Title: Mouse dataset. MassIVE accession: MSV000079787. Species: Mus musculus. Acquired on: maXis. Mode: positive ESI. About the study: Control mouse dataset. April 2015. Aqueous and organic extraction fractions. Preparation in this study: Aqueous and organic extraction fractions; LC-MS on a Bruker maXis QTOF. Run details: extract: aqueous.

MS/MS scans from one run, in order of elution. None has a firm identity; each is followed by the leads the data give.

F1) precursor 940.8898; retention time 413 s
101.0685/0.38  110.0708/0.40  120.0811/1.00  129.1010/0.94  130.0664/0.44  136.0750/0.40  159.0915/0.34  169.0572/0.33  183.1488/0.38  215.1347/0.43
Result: Low-mass fragments fit 120.0811 C8H10N+.

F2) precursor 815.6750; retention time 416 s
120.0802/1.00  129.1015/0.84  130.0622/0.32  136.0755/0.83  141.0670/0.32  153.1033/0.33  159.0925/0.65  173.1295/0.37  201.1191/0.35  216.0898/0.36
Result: Low-mass fragments fit 120.0802 C8H10N+.

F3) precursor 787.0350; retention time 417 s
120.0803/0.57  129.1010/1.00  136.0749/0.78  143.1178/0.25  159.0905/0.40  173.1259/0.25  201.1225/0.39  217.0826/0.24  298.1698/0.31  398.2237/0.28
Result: Low-mass fragments fit 159.0905 C10H11N2+, 143.1178 C7H15N2O+, 120.0803 C8H10N+.

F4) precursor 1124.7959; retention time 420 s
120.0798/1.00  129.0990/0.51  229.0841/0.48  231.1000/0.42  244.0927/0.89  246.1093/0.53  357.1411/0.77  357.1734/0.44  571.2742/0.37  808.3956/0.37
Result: Low-mass fragments fit 120.0798 C8H10N+.

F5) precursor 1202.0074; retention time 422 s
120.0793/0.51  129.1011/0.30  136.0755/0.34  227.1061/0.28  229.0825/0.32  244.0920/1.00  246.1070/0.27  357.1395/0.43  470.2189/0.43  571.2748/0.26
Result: Low-mass fragments fit 136.0755 C8H10NO+.

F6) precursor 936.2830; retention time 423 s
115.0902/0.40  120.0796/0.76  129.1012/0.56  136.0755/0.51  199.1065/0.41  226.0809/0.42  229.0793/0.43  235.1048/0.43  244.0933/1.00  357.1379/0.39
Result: No confident match or formula.

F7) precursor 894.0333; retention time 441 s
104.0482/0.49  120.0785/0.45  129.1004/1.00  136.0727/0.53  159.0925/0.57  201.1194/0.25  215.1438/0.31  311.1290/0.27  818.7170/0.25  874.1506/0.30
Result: Not annotated.

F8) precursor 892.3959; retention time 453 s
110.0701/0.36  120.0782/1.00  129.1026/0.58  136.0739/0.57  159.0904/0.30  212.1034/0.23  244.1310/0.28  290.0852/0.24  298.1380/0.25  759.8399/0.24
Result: Low-mass fragments fit 159.0904 C10H11N2+, 129.1026 C6H13N2O+.

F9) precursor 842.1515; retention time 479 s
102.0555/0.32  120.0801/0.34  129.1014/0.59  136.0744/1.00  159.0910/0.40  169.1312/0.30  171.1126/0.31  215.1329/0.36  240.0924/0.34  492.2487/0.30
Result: Low-mass fragments fit 120.0801 C8H10N+, 102.0555 C4H8NO2+.

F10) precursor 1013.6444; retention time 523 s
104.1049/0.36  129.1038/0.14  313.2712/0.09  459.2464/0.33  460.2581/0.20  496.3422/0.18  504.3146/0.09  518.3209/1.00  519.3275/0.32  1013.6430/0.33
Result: Composition C48H100N2NaO14P2+; not identified further. A better scan would help confirm this. Confidence 0.96.

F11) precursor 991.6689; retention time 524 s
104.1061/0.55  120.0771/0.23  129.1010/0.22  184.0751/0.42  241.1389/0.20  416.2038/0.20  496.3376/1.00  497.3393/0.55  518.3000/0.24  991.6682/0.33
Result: Composition C48H101N2O14P2+; not identified further. A better scan would help confirm this. Confidence 0.95.
Assigned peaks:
991.6682 C48H101N2O14P2+ (precursor)
241.1389 C8H21N2O6+
184.0751 C12H10NO+
129.1010 C6H13N2O+
104.1061 C5H14NO+

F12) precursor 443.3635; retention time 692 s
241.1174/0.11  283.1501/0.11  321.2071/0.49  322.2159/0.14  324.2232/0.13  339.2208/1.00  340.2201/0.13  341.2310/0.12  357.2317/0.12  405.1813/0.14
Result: No annotation.

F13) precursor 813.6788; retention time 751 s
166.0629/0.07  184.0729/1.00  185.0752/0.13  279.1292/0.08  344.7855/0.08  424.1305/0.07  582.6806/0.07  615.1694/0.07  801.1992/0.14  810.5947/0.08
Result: Probably SM 42:2;O2, C47H93N2O6P, as [M+H]+. Confidence 0.76.
Assigned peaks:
184.0729 C5H15NO4P+
166.0629 C5H13NO3P+

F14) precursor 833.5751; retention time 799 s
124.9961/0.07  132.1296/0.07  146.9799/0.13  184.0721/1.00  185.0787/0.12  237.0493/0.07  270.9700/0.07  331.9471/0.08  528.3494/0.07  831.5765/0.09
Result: Ion formula probably C47H82N2O8P+.
Assigned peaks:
185.0787 C9H13O4+
184.0721 C5H15NO4P+

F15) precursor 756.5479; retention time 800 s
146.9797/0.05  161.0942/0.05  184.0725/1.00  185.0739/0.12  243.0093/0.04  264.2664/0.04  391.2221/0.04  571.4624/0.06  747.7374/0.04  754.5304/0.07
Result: Ion C42H79NO8P+, likely [M+H]+ of C42H78NO8P; structure open. Likely class: Glycerophospholipids. Confidence 0.76.
Assigned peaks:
184.0725 C5H15NO4P+
161.0942 C11H13O+
